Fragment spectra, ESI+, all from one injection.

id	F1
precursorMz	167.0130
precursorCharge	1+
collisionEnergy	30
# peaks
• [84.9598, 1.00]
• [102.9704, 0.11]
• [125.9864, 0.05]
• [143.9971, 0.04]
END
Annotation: Likely inorganic or metal-containing ion. tR 10.3 min.

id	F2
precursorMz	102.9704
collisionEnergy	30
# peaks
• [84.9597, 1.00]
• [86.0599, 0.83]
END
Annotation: Likely inorganic or metal-containing ion. A better scan would help confirm this. tR 10.3 min.

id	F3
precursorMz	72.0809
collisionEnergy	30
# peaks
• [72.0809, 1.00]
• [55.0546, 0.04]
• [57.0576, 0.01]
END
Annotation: The ion is C4H10N+. May be an in-source fragment. tR 10.3 min.
Annotated peaks: 55.0546 = C4H7+ (NH3 lost); 72.0809 = precursor

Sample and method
Organism: Arabidopsis thaliana
Acquired on: Thermo Q Exactive HF hybrid Orbitrap
Sample: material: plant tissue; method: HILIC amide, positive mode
Data set: Arabidopsis Nit1 knockout metabolomics
